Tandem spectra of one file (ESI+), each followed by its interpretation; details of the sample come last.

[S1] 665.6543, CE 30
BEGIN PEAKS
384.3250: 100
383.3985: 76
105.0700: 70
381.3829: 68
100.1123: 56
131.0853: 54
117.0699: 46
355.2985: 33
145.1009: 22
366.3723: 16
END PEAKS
Likely formula C42H84N2O3 ([M+H]+, ion C42H85N2O3+). Retention 23.8 min.

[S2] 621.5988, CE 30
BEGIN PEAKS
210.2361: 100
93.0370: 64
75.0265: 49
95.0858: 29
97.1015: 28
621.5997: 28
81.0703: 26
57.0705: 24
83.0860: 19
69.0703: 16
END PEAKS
Low-mass fragments fit 97.1015 C7H13+, 95.0858 C7H11+, 83.0860 C6H11+, 81.0703 C6H9+, 69.0703 C5H9+. Retention 23.8 min.

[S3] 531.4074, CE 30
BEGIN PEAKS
105.0007: 100 (C3H5O2S+)
71.0860: 35 (C5H11+)
57.0705: 34 (C4H9+)
85.1015: 22 (C6H13+)
73.0290: 15 (C3H5O2+)
83.0861: 11 (C6H11+)
97.1015: 10 (C7H13+)
69.0704: 9 (C5H9+)
69.0453: 7
111.1170: 6 (C8H15+)
END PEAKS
Likely CCCCCCCCCCCCOC(=O)CCSCCC(=O)OCCCCCCC(O)CCCCC or a close isomer (C30H58O5S, [M+H]+). Estimated probability 0.86. Retention 23.8 min.
Candidates for C30H58O5S [M+H]+, with the chance of each: Didodecyl 3,3'-sulphinylbispropionate, CCCCCCCCCCCCOC(=O)CC[S+]([O-])CCC(=O)OCCCCCCCCCCCC (0.30); CCCCCCCCCCCCOC(=O)CCSCCC(=O)OCCCCCCC(O)CCCCC (0.05); CCCCCCCCCCCCOC(=O)CCSCC(O)C(=O)OCCCCCCCCCCCC (0.04); CC(C)CCCCCCCCCOC(=O)CC[S+]([O-])CCC(=O)OCCCCCCCCCC(C)C (in silico) (0.03); CCCCCCCCCCCCOC(=O)CCSCCC(=O)OCCCCCCCCCCCCO (in silico) (0.03); other (0.55)

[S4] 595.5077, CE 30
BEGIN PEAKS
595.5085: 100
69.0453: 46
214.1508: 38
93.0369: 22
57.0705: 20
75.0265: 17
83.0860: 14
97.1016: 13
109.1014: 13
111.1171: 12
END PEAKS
Low-mass fragments fit 111.1171 C8H15+, 109.1014 C8H13+, 97.1016 C7H13+, 83.0860 C6H11+. Retention 23.8 min.

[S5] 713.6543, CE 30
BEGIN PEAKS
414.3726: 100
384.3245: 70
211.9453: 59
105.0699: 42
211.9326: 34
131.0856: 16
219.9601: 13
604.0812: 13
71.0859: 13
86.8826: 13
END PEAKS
Low-mass fragments fit 131.0856 C10H11+, 105.0699 C8H9+, 71.0859 C5H11+. Retention 23.8 min.

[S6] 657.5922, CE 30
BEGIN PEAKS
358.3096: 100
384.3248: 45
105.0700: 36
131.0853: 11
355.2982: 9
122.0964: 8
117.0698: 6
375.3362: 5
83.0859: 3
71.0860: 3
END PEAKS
Best ion formula, uncertain: C42H77N2O3+. Retention 23.8 min.

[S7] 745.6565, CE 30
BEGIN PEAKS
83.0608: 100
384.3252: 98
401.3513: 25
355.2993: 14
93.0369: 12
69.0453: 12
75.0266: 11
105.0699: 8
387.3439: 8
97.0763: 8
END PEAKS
Low-mass fragments fit 105.0699 C8H9+, 97.0763 C5H9N2+, 83.0608 C4H7N2+, 69.0453 C3H5N2+. Retention 23.8 min.

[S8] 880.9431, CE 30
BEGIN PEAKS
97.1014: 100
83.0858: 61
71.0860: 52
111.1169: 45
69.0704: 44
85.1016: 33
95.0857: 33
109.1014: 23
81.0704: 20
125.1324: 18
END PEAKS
Low-mass fragments fit 125.1324 C9H17+, 111.1169 C8H15+, 109.1014 C8H13+, 97.1014 C7H13+, 95.0857 C7H11+, 85.1016 C6H13+, 83.0858 C6H11+, 81.0704 C6H9+, 71.0860 C5H11+, 69.0704 C5H9+. Retention 23.8 min.

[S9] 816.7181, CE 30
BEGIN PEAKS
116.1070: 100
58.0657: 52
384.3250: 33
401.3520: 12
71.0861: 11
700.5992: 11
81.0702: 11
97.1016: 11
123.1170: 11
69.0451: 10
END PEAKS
Low-mass fragments fit 123.1170 C9H15+, 116.1070 C6H14NO+, 97.1016 C7H13+, 81.0702 C6H9+, 71.0861 C5H11+, 69.0451 C3H5N2+. Retention 23.8 min.

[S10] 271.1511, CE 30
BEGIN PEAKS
271.1509: 100 (precursor)
229.1043: 17 (C7H13N6O3+)
211.0937: 9 (C7H11N6O2+)
175.1478: 8
95.0858: 8
167.1041: 7 (C6H11N6+)
109.1012: 6
81.0703: 4 (C6H9+)
193.1583: 3
83.0858: 3 (C6H11+)
END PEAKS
Best ion formula, uncertain: C10H19N6O3+. The call may need more than this one scan. Estimated probability 0.75. Retention 23.8 min.

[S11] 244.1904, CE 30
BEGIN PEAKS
163.1479: 100 (C12H19+)
226.1790: 96
107.9669: 58
81.0703: 53 (C6H9+)
97.1014: 45 (C7H13+)
181.1580: 44 (C12H21O+)
154.1224: 35 (C9H16NO+)
83.0859: 35 (C6H11+)
95.0858: 34 (C7H11+)
209.1530: 34 (C13H21O2+)
END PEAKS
Likely formula C13H25NO3 ([M+H]+, ion C13H26NO3+). A better scan would help confirm this. Estimated probability 0.76. Retention 23.8 min.
Candidates for C13H25NO3 [M+H]+, with the chance of each: N-Undecanoylglycine, CCCCCCCCCCC(=O)NCC(=O)O (0.25); other (0.75)

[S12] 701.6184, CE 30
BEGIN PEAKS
384.3250: 100
401.3517: 18
355.2986: 14
105.0700: 12 (C8H9+)
131.0853: 12 (C10H11+)
117.0699: 8 (C9H9+)
367.2985: 6
145.1009: 4 (C11H13+)
122.0964: 4
201.1634: 3
END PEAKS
Best ion formula, uncertain: C44H81N2O4+. Estimated probability 0.67. Retention 23.8 min.
Candidates for C44H80N2O4 [M+H]+, with the chance of each: CCCCCCC(O)CCCCCCCCCCC(=O)NCc1cccc(CNC(=O)CCCCCCCCCCC(O)CCCCCC)c1 (0.51); other (0.49)

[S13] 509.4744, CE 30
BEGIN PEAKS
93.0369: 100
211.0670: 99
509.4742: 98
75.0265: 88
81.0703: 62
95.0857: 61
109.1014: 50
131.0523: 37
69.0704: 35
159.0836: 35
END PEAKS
Low-mass fragments fit 109.1014 C8H13+, 95.0857 C7H11+, 81.0703 C6H9+, 69.0704 C5H9+. Retention 23.8 min.

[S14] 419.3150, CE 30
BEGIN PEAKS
71.0860: 100 (C5H11+)
57.0706: 60 (C4H9+)
149.0231: 55 (C8H5O3+)
85.1015: 53 (C6H13+)
69.0703: 18 (C5H9+)
83.0858: 15 (C6H11+)
98.0703: 14
312.6841: 14
144.9263: 11
50.0534: 11
END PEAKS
Likely formula C26H42O4 ([M+H]+, ion C26H43O4+). Estimated probability 0.94. Retention 23.8 min.
Candidates for C26H42O4 [M+H]+, with the chance of each: Diisononyl phthalate, CC(C)CCCCCCOC(=O)c1ccccc1C(=O)OCCCCCCC(C)C (0.30); Bis(3,5,5-trimethylhexyl) phthalate, CC(CCOC(=O)c1ccccc1C(=O)OCCC(C)CC(C)(C)C)CC(C)(C)C (0.05); bis(2,4-dimethylheptyl) benzene-1,2-dicarboxylate, CCCC(C)CC(C)COC(=O)c1ccccc1C(=O)OCC(C)CC(C)CCC (0.03); other (0.62)

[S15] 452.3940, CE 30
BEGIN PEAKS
89.0601: 100
133.0858: 69
155.0700: 14 (C8H11O3+)
239.1484: 12 (C10H23O6+)
163.1327: 11 (C8H19O3+)
151.0962: 10 (C6H15O4+)
81.0702: 10 (C6H9+)
71.0861: 9 (C5H11+)
145.1223: 8 (C8H17O2+)
394.3533: 7
END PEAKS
Tentatively CCCCCCCCCCCCCCOCCOCCOCCOCCOCCO or a related isomer (C24H50O6, [M+NH4]+). Class: Organooxygen compounds. Estimated probability 0.52. Retention 23.8 min.
Candidates for C24H50O6 [M+NH4]+, with the chance of each: CCCCCCCCCCCCCCOCCOCCOCCOCCOCCO (0.42); other (0.58)

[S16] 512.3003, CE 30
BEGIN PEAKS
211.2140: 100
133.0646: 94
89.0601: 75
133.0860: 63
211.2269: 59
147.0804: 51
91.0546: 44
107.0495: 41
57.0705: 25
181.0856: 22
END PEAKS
Low-mass fragments fit 133.0860 C6H13O3+, 133.0646 C9H9O+, 107.0495 C7H7O+, 91.0546 C7H7+, 89.0601 C4H9O2+. Retention 23.8 min.

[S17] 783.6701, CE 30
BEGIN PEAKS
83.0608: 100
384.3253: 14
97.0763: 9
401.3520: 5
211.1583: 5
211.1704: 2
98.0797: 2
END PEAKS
Low-mass fragments fit 97.0763 C5H9N2+, 83.0608 C4H7N2+. Retention 23.8 min.

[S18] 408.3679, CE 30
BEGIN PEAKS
89.0600: 100
195.1220: 62 (C8H19O5+)
133.0857: 50
81.0189: 38 (CH5O4+)
107.0700: 16 (C4H11O3+)
81.0702: 15 (C6H9+)
250.1754: 15
61.9839: 15
346.4258: 14
356.2428: 13
END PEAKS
Best ion formula, uncertain: C22H50NO5+. The call may need more than this one scan. Estimated probability 0.70. The spectrum may be mixed. Retention 23.8 min.
Candidates for C22H46O5 [M+NH4]+, with the chance of each: 2-[2-[2-(2-tetradecoxyethoxy)ethoxy]ethoxy]ethanol, CCCCCCCCCCCCCCOCCOCCOCCOCCO (0.19); other (0.81)

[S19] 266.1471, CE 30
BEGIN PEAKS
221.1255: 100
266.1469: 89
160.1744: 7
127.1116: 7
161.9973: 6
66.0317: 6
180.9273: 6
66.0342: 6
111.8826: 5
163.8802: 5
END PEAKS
Losses from the precursor: CH3NO to 221.1255. Low-mass fragments fit 127.1116 C8H15O+, 66.0342 C4H4N+. Retention 23.8 min.

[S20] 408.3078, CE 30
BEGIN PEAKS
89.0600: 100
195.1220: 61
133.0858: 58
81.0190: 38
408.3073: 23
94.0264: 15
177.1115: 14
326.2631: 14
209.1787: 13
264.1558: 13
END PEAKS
Low-mass fragments fit 133.0858 C6H13O3+, 89.0600 C4H9O2+. Retention 23.8 min.

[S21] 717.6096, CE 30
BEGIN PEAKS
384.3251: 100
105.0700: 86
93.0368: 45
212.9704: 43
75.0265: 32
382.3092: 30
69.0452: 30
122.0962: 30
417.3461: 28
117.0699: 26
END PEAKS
Low-mass fragments fit 122.0962 C8H12N+, 117.0699 C9H9+, 105.0700 C8H9+, 69.0452 C3H5N2+. Retention 23.8 min.

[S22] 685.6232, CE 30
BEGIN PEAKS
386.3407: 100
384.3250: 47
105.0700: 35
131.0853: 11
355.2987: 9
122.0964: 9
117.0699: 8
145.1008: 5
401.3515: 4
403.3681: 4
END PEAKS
Best ion formula, uncertain: C44H81N2O3+. Retention 23.8 min.

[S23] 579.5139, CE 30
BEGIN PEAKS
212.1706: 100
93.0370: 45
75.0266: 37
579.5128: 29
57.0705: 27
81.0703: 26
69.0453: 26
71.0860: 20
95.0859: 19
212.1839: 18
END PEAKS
Low-mass fragments fit 95.0859 C7H11+, 81.0703 C6H9+, 71.0860 C5H11+, 69.0453 C3H5N2+. Retention 23.8 min.

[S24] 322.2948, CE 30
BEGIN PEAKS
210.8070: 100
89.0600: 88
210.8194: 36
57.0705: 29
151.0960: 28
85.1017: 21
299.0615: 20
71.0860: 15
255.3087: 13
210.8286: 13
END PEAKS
Best ion formula, uncertain: C17H40NO4+. Much of the strong signal is not assigned to this ion. Retention 23.8 min.

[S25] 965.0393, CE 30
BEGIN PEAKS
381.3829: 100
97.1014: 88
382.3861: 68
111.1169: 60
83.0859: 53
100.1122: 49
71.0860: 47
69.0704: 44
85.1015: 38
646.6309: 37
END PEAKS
Low-mass fragments fit 111.1169 C8H15+, 100.1122 C6H14N+, 97.1014 C7H13+, 85.1015 C6H13+, 83.0859 C6H11+, 71.0860 C5H11+, 69.0704 C5H9+. Retention 23.9 min.

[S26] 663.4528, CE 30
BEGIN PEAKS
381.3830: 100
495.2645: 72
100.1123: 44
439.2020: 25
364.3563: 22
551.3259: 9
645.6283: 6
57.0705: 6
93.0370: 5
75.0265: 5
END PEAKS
Likely formula C42H63O4P ([M+H]+, ion C42H64O4P+). Retention 23.9 min.

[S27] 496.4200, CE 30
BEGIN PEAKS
89.0601: 100
133.0857: 55
478.4801: 33
69.0704: 15 (C5H9+)
71.0860: 14 (C5H11+)
177.1123: 13
75.0265: 12
57.0705: 11 (C4H9+)
387.7104: 11
296.3250: 10
END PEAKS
Tentatively 3,6,9,12,15,18-Hexaoxadotriacontan-1-ol, CCCCCCCCCCCCCCOCCOCCOCCOCCOCCOCCO or a related isomer (C26H54O7, [M+NH4]+). Class: Organooxygen compounds. Estimated probability 0.51. Retention 23.9 min.
Candidates for C26H54O7 [M+NH4]+, with the chance of each: 3,6,9,12,15,18-Hexaoxadotriacontan-1-ol, CCCCCCCCCCCCCCOCCOCCOCCOCCOCCOCCO (0.27); other (0.73)

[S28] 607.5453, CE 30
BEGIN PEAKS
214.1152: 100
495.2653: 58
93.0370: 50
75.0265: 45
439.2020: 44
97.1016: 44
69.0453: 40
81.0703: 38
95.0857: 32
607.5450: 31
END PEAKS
Low-mass fragments fit 97.1016 C7H13+, 95.0857 C7H11+, 81.0703 C6H9+, 69.0453 C3H5N2+. Retention 23.9 min.

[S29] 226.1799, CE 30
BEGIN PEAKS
211.0617: 100
173.1321: 70 (C13H17+)
226.1798: 50 (precursor)
180.1744: 43 (C12H22N+)
81.0703: 38 (C6H9+)
181.1697: 38
211.0490: 37
95.0858: 35 (C7H11+)
107.0857: 33 (C8H11+)
163.1477: 33 (C12H19+)
END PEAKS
Ion formula C13H24NO2+; adduct and structure open. Estimated probability 0.98. Retention 23.9 min.

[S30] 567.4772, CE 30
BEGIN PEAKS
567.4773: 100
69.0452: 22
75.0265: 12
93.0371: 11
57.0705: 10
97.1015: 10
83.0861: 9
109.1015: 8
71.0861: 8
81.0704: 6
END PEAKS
Low-mass fragments fit 109.1015 C8H13+, 97.1015 C7H13+, 83.0861 C6H11+, 81.0704 C6H9+, 71.0861 C5H11+, 69.0452 C3H5N2+. Retention 23.9 min.

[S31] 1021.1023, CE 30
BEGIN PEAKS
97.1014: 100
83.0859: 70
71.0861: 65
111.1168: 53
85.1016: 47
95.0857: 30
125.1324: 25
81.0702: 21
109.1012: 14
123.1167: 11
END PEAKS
Low-mass fragments fit 125.1324 C9H17+, 123.1167 C9H15+, 111.1168 C8H15+, 109.1012 C8H13+, 97.1014 C7H13+, 95.0857 C7H11+, 85.1016 C6H13+, 83.0859 C6H11+, 81.0702 C6H9+, 71.0861 C5H11+. Retention 23.9 min.

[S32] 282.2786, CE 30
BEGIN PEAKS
212.8124: 100
282.2780: 45 (precursor)
161.9164: 31
81.0702: 30 (C6H9+)
212.8243: 27
97.1014: 25 (C7H13+)
265.2533: 24 (C18H33O+)
83.0859: 22 (C6H11+)
69.0702: 20 (C5H9+)
247.2424: 19 (C18H31+)
END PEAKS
Best ion formula, uncertain: C18H36NO+. Estimated probability 0.65. Retention 23.9 min.

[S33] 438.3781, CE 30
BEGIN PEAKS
89.0600: 100
133.0857: 76
239.1482: 22 (C10H23O6+)
91.0544: 21 (C7H7+)
177.1114: 15
133.0645: 11 (C9H9O+)
420.4546: 8
62.0107: 7
151.0961: 6 (C6H15O4+)
195.1224: 6 (C8H19O5+)
END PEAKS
Likely formula C23H48O6 ([M+NH4]+, ion C23H52NO6+). Estimated probability 0.86. Retention 23.9 min.
Candidates for C23H48O6 [M+NH4]+, with the chance of each: 2-[2-[2-[2-(2-tridecoxyethoxy)ethoxy]ethoxy]ethoxy]ethanol, CCCCCCCCCCCCCOCCOCCOCCOCCOCCO (0.13); CCCCCCCCCCCC(C)OCCOCCOCCOCCOCCO (in silico) (0.08); CCCCCCCC(CCCCC)OCCOCCOCCOCCOCCO (0.03); other (0.76)

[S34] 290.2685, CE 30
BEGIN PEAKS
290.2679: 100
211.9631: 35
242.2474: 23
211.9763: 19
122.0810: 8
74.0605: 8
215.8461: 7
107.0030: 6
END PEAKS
Best ion formula, uncertain: C16H36NO3+. A better scan would help confirm this. Retention 23.9 min.

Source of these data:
Instrument: Thermo Q Exactive HF-X Orbitrap
Study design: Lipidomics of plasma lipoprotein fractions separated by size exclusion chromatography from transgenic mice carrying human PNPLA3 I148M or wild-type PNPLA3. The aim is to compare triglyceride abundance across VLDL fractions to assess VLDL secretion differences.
Preparation in this study: Plasma fractionated by FPLC (Superose 6); lipids extracted with MTBE/methanol/water with SPLASH internal standard; reversed-phase C30 LC-MS, Q Exactive HF-X, polarity switching, 200-1400 m/z.
Method: reversed phase C30, polarity switching
Run type: pooled QC
Sample: sec fraction: QC Pool; material: Blood (plasma)
Project: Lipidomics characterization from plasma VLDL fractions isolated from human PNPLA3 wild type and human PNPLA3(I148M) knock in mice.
